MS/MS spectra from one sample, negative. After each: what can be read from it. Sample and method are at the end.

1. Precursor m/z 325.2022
strong (>30%): 111.0817 [C7H11O-] 171.1027 [C9H15O3-] 185.1183 [C10H17O3-] 197.1183 [C11H17O3-] 201.1134 [C10H17O4-] 307.1917 [C18H27O4- loss of H2O] 325.2022 [C18H29O5- precursor]
medium (5-30%): 58.0059 59.0138 [C2H3O2-] 71.0138 [C3H3O2-] 71.0501 [C4H7O-] 123.0817 [C8H11O-] 125.0971 [C8H13O-] 127.0765 [C7H11O2-] 127.1129 [C8H15O-] 135.0817 [C9H11O-] 137.0974 [C9H13O-] 153.0920 [C9H13O2-] 155.1079 [C9H15O2-] 167.1080 [C10H15O2-] 169.1234 [C10H17O2-] 172.1055 183.1025 [C10H15O3-] 191.1446 [C13H19O-] 195.1025 [C11H15O3-] 199.1344 [C11H19O3-] 209.1186 [C12H17O3-] 211.1344 [C12H19O3-] 213.1135 [C11H17O4-] 227.1292 [C12H19O4- loss of C6H10O] 235.1331 238.1203 245.1908 [C17H25O- loss of CH4O4] 289.1813 [C18H25O3- loss of 2 H2O]
weak (<5%): 95.0502 [C6H7O-] 109.0658 [C7H9O-]
Call: Tentatively the lipid FA 18:3;O3 (C18H30O5, [M-H]-). Confidence 0.61. Collision energy 27.5.

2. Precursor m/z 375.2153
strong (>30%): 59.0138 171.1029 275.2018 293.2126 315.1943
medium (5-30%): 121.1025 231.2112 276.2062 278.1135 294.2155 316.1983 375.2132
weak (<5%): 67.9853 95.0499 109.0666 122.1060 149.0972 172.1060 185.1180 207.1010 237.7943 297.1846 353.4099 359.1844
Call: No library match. Formula: undetermined. Neutral losses: C2H4O2 to 315.1943. Fragments with one fitting formula: 171.1029 C9H15O3-, 121.1025 C9H13-, 59.0138 C2H3O2-. Collision energy 27.5.

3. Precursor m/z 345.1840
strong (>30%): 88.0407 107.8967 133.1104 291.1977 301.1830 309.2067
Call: Likely formula C18H30O4 ([M+Cl]-, ion C18H30ClO4-). Collision energy 27.5.

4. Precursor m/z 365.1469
strong (>30%): 59.0138 [C2H3O2-] 145.0772 [C9H9N2-] 188.0831 [C10H10N3O-] 214.0985 [C12H12N3O-] 322.1409 [C15H20N3O5- loss of HNCO]
medium (5-30%): 61.9883 70.9076 71.0140 [C3H3O2-] 89.0244 [C3H5O3-] 101.0245 [C4H5O3-] 146.0804 256.1096 [C14H14N3O2-] 304.1297 323.1434
weak (<5%): 70.9113 73.0296 80.9653 85.0294 96.9598 113.0245 115.9213 147.0317 160.0398 181.0526 189.0683 189.0856 215.1015 268.1088 279.1352 289.0746 304.0968 305.1263 333.8766
Call: Best ion formula, uncertain: C16H21N4O6-. Confidence 0.58. Collision energy 27.5.

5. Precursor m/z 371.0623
strong (>30%): 85.0296 [C4H5O2-] 135.0455 [C8H7O2-] 173.0456 [C7H9O5-] 191.0563 [C7H11O6-] 209.0305 [C6H9O8-]
medium (5-30%): 57.0345 [C3H5O-] 59.0139 [C2H3O2-] 71.0139 [C3H3O2-] 72.9932 [C2HO3-] 87.0087 [C3H3O3-] 93.0348 [C6H5O-] 123.0455 [C7H7O2-] 133.0144 [C4H5O5-] 179.0351 [C9H7O4-] 191.0201 [C6H7O7-] 197.0457 [C9H9O5-]
weak (<5%): 67.0189 69.0347 75.0087 84.0218 86.0333 89.0246 103.0042 109.0297 111.0090 [C5H3O3-] 111.0454 [C6H7O2-] 129.0195 [C5H5O4-] 136.0490 137.0245 147.0297 153.0559 155.0348 174.0493 210.0339 341.0877 353.0877
Call: [M-H]- of C15H16O11; a weak lead is 2-O-caffeoylglucaric acid, O=C(C=Cc1ccc(O)c(O)c1)OC(C(=O)O)C(O)C(O)C(O)C(=O)O or something close to it. Confidence 0.51. Collision energy 27.5.
Candidates for C15H16O11 [M-H]-, with the chance of each: 2-O-caffeoylglucaric acid, O=C(C=Cc1ccc(O)c(O)c1)OC(C(=O)O)C(O)C(O)C(O)C(=O)O (0.40) | O=C(C=Cc1ccc(O)c(O)c1)OC(=O)C(O)C(O)C(O)C(O)C(=O)O (0.07) | none of these (0.53)

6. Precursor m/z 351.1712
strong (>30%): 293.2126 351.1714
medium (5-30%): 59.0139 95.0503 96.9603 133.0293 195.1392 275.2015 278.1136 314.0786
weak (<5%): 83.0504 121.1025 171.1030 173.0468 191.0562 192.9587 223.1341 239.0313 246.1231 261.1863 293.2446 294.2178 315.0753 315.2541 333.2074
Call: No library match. Formula: undetermined. Fragments with one fitting formula: 173.0468 C8H5N4O-, 171.1030 C9H15O3-, 121.1025 C9H13-, 95.0503 C6H7O-, 59.0139 C2H3O2-. Collision energy 27.5.

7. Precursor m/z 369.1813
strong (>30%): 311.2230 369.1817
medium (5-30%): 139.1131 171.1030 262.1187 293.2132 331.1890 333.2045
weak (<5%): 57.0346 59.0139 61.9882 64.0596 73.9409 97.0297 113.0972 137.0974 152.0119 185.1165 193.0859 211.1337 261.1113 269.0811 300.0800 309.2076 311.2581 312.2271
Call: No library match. Formula: undetermined. Neutral losses: HCl to 333.2045. Fragments with one fitting formula: 171.1030 C9H15O3-, 139.1131 C9H15O-, 113.0972 C7H13O-, 59.0139 C2H3O2-. Collision energy 27.5.

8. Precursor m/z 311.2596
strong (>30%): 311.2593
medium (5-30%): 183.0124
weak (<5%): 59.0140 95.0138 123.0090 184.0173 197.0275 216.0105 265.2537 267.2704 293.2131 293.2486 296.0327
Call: The ion is C19H35O3-. Collision energy 27.5.

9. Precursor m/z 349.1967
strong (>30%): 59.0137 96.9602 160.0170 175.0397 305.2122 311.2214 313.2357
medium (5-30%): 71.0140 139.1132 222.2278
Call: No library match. Formula: undetermined. Fragments with one fitting formula: 139.1132 C9H15O-, 71.0140 C3H3O2-, 59.0137 C2H3O2-. Collision energy 27.5.

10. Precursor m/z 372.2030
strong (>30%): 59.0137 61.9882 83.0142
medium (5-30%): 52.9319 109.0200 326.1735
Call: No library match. Ranked ion formulas (unconfirmed): C18H30NO7- 0.76. If C18H30NO7-: assigned ions: 83.0142 C4H3O2-, 59.0137 C2H3O2-. Collision energy 27.5.

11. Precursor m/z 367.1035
strong (>30%): 173.0456 [C7H9O5- (piece *C1CC(O)(C(=O)O)CC(O)C1O)]
medium (5-30%): 93.0347 [C6H5O-] 134.0376 [C8H6O2-•] 191.0563 [C7H11O6- quinate] 193.0508 [C10H9O4- (piece *OC(=O)C=Cc1ccc(O)c(OC)c1)]
weak (<5%): 59.0137 67.0190 [C4H3O-] 71.0139 109.0293 111.0089 111.0452 [C6H7O2-] 117.0348 137.0247 149.0608 155.0352 [C7H7O4-] 174.0490 194.0541 367.1026 [C17H19O9- precursor]
Call: Likely 3-O-Feruloylquinic acid, COc1cc(C=CC(=O)OC2CC(O)(C(=O)O)CC(O)C2O)ccc1O (C17H20O9, [M-H]-). Likely class: Organooxygen compounds. Confidence 0.77. Collision energy 27.5.
Candidates for C17H20O9 [M-H]-, with the chance of each: 3-O-Feruloylquinic acid, COc1cc(C=CC(=O)OC2CC(O)(C(=O)O)CC(O)C2O)ccc1O (0.77) | 4-Feruloylquinic acid, COc1cc(C=CC(=O)OC2C(O)CC(O)(C(=O)O)CC2O)ccc1O (0.09) | none of these (0.14)

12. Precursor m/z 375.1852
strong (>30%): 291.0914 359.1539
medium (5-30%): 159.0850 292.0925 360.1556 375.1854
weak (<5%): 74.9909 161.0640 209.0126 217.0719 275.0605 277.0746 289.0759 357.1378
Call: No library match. Ranked ion formulas (unconfirmed): C18H31O6S- 0.18. Collision energy 27.5.

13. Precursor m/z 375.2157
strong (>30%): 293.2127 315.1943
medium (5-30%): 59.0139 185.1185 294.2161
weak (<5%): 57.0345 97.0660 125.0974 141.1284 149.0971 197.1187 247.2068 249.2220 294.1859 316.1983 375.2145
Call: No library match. Formula: undetermined. Neutral losses: C2H4O2 to 315.1943. Fragments with one fitting formula: 59.0139 C2H3O2-. Collision energy 27.5.

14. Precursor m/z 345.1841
strong (>30%): 291.1971 [C18H27O3- loss of H3ClO] 309.2076 [C18H29O4- loss of HCl]
medium (5-30%): 59.0138 [C2H3O2-] 61.9884 151.1128 [C10H15O-] 186.9558 186.9953 247.2084 266.7356 290.9718 292.2018 296.0647
Call: Likely formula C18H30O4 ([M+Cl]-, ion C18H30ClO4-). Likely class: Fatty Acyls. Confidence 0.89. Collision energy 27.5.

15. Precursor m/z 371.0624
strong (>30%): 85.0296 [C4H5O2-] 209.0306 [C6H9O8-]
medium (5-30%): 57.0345 [C3H5O-] 59.0139 [C2H3O2-] 71.0139 [C3H3O2-] 72.9932 [C2HO3-] 93.0346 [C6H5O-] 129.0197 [C5H5O4-] 133.0147 [C4H5O5-] 135.0455 [C8H7O2-] 147.0304 [C5H7O5-] 173.0457 [C7H9O5-] 179.0350 [C9H7O4-] 191.0202 [C6H7O7-] 191.0560 [C7H11O6-]
weak (<5%): 55.0189 67.0189 71.0042 75.0086 83.0139 84.0215 86.0331 87.0089 89.0246 [C3H5O3-] 99.0091 103.0038 111.0089 111.0452 115.0034 123.0454 173.0092 192.0237 197.0451 210.0339 341.0893 353.0892
Call: [M-H]- of C15H16O11; best candidate, uncertain: 2-O-caffeoylglucaric acid, O=C(C=Cc1ccc(O)c(O)c1)OC(C(=O)O)C(O)C(O)C(O)C(=O)O. Likely class: Organooxygen compounds. Confidence 0.65. Collision energy 27.5.
Candidates for C15H16O11 [M-H]-, with the chance of each: 2-O-caffeoylglucaric acid, O=C(C=Cc1ccc(O)c(O)c1)OC(C(=O)O)C(O)C(O)C(O)C(=O)O (0.65) | O=C(C=Cc1ccc(O)c(O)c1)OC(=O)C(O)C(O)C(O)C(O)C(=O)O (0.07) | none of these (0.28)

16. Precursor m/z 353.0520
strong (>30%): 111.0090 [C5H3O3-] 191.0202 [C6H7O7-] 191.0563
medium (5-30%): 85.0297 [C4H5O2-] 93.0348 [C6H5O-] 129.0197 [C5H5O4-] 135.0454 [C8H7O2-] 154.9988 173.0093 [C6H5O6-] 173.0456 [C7H9O5-] 179.0352 [C9H7O4-]
weak (<5%): 57.0344 59.0138 67.0189 71.0138 72.9934 [C2HO3-] 73.0295 [C3H5O2-] 83.0141 87.0089 99.0088 101.0247 111.0456 112.0122 117.0195 [C4H5O4-] 127.0400 133.0297 134.0376 136.0489 137.0243 146.0251 147.0308 161.0247 161.0441 180.0395 192.0226 192.0595
Call: The ion is C15H13O10-. Likely class: Carboxylic acids and derivatives. Confidence 1.00. Collision energy 27.5.

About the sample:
Study organism: Phyllostachys edulis
Mass spectrometer: Q Exactive
Title: Reference metabolome of Phyllostachys edulis, several tissues, redundant spectra removed
